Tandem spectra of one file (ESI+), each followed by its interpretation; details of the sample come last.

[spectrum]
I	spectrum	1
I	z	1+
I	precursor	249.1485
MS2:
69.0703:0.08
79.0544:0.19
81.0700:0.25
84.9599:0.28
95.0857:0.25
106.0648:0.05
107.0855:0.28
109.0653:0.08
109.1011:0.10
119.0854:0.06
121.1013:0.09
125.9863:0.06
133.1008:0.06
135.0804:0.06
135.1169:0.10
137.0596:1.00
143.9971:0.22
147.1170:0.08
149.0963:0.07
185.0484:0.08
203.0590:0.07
Ion C15H21O3+, likely [M+H]+ of C15H20O3; structure open. Confidence 0.71. It comes off at 6.2 min.
Fragment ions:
- 69.0703 = C5H9+ (loss of C10H12O3)
- 79.0544 = C6H7+ (loss of C9H14O3)
- 81.0700 = C6H9+ (loss of C9H12O3)
- 95.0857 = C7H11+ (loss of C8H10O3)
- 107.0855 = C8H11+ (loss of C7H10O3)
- 109.0653 = C7H9O+ (loss of C8H12O2)
- 109.1011 = C8H13+ (loss of C7H8O3)
- 119.0854 = C9H11+ (loss of C6H10O3)
- 121.1013 = C9H13+ (loss of C6H8O3)
- 133.1008 = C10H13+ (loss of C5H8O3)
- 135.0804 = C9H11O+ (loss of C6H10O2)
- 135.1169 = C10H15+ (loss of C5H6O3)
- 137.0596 = C8H9O2+ (loss of C7H12O)
- 147.1170 = C11H15+ (loss of C4H6O3)
- 149.0963 = C10H13O+ (loss of C5H8O2)
Structure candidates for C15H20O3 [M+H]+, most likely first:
- 0.24 1-(4-hydroxy-3-methoxyphenyl)oct-7-en-3-one, C=CCCCC(=O)CCc1ccc(O)c(OC)c1
- 0.76 not listed

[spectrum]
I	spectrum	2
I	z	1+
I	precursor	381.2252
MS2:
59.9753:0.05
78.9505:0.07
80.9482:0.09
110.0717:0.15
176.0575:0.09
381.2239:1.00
Ion formula C19H34NaO6+; adduct and structure open. This ion alone may not settle the call. It comes off at 6.3 min.

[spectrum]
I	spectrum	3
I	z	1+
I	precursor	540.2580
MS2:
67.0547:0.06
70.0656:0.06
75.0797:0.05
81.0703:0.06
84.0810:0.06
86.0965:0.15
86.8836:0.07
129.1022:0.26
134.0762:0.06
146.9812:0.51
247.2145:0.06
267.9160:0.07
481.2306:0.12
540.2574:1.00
Low-mass fragments fit 129.1022 C6H13N2O+, 86.0965 C5H12N+, 84.0810 C5H10N+, 81.0703 C6H9+, 70.0656 C4H8N+, 67.0547 C5H7+. It comes off at 6.5 min.

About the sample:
Organism: Escherichia coli
MS platform: Q Exactive
Study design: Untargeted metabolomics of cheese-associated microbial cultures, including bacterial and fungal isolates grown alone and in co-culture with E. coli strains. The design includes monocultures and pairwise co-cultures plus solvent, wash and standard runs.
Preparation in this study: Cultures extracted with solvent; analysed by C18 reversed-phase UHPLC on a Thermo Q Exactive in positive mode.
Method: C18 RP-UHPLC positive, Q Exactive
Study: cheese cultures - Jan 2018
